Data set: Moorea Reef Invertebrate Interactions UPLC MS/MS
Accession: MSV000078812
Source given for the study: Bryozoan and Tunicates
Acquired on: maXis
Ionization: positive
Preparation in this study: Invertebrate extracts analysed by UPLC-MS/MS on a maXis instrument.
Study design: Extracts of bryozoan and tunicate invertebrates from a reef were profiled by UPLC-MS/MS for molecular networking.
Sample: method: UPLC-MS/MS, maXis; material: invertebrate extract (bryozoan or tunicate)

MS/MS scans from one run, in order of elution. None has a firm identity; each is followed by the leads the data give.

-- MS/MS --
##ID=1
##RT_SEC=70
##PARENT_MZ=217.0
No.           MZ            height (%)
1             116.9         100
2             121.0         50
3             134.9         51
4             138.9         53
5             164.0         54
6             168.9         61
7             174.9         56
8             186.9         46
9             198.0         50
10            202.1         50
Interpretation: Likely inorganic or metal-containing ion. (p = 0.65)

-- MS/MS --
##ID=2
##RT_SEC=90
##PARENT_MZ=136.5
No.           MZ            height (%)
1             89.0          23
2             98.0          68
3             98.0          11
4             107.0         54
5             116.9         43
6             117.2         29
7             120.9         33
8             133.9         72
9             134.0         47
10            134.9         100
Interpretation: Likely inorganic or metal-containing ion. (p = 0.80)

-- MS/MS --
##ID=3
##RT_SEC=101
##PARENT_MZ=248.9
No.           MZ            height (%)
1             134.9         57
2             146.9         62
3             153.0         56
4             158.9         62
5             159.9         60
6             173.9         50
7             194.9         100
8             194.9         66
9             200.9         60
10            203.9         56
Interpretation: Likely inorganic or metal-containing ion. (p = 0.65)

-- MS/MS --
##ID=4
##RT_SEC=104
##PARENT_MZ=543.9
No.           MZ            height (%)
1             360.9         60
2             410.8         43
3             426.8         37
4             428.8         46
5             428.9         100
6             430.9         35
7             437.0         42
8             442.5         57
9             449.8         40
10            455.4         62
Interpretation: Likely inorganic or metal-containing ion. (p = 0.65)

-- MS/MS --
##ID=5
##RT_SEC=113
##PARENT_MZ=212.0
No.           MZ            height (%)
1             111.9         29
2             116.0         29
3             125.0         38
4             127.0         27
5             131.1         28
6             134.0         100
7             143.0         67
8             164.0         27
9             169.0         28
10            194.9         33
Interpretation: Likely inorganic or metal-containing ion. (p = 0.65)

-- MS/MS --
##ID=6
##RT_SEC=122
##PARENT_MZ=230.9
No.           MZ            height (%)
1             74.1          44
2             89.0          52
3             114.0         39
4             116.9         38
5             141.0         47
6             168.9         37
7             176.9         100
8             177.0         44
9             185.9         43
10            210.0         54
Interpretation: Likely inorganic or metal-containing ion. (p = 0.65)

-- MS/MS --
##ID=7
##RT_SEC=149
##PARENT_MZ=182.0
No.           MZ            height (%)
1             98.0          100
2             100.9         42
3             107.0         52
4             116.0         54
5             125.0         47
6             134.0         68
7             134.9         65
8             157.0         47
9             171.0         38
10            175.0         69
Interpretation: Likely inorganic or metal-containing ion. (p = 0.65)

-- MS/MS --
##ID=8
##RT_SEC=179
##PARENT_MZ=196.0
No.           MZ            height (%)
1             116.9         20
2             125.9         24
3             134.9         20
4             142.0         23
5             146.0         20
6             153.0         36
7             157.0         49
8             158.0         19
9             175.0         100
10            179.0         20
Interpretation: Likely inorganic or metal-containing ion. (p = 0.65)

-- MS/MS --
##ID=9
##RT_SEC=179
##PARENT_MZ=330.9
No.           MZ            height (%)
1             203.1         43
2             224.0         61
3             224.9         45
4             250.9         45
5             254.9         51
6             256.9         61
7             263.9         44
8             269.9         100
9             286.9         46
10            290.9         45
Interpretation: Likely inorganic or metal-containing ion. (p = 0.65)

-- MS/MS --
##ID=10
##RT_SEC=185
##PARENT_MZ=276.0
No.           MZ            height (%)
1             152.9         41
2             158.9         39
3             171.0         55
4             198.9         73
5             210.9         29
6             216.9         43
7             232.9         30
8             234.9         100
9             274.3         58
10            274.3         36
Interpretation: Likely inorganic or metal-containing ion. (p = 0.65)

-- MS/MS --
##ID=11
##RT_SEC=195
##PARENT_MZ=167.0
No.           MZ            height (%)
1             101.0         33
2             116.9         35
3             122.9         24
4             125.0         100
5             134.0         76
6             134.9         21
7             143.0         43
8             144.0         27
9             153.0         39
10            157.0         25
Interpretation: Likely inorganic or metal-containing ion. (p = 0.65)

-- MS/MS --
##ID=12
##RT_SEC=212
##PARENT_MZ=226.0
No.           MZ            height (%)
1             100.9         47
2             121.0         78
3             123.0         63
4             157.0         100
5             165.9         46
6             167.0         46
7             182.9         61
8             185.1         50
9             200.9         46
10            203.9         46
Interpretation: Likely inorganic or metal-containing ion. (p = 0.65)

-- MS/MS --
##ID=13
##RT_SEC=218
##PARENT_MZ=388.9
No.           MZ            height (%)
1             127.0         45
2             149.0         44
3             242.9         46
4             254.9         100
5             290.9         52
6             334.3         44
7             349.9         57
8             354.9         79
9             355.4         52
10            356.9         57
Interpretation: Likely inorganic or metal-containing ion. (p = 0.65)

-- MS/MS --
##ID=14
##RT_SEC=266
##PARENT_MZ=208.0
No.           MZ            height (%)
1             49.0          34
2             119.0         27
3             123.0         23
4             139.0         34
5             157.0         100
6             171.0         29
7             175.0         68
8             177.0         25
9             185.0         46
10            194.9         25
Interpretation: Likely inorganic or metal-containing ion. (p = 0.65)

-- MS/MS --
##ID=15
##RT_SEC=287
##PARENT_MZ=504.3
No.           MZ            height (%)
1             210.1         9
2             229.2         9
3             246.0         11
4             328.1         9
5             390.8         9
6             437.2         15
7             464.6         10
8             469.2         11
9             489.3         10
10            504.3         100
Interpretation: Tentative composition C26H43KNO6+. This ion alone may not settle the call.

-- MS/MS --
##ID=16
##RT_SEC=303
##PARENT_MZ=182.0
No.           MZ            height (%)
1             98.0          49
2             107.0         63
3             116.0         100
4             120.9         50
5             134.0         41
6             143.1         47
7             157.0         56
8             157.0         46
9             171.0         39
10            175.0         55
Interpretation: Likely inorganic or metal-containing ion. (p = 0.65)

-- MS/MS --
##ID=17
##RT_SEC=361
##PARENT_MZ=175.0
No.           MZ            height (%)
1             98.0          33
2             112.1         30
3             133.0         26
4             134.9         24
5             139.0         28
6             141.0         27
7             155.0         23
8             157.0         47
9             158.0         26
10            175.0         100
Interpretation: Likely inorganic or metal-containing ion. (p = 0.65)

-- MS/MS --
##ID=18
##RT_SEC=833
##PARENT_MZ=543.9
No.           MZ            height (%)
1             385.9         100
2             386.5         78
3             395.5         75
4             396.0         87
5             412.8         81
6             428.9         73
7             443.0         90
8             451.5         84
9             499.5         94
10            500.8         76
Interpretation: Likely inorganic or metal-containing ion. (p = 0.65)
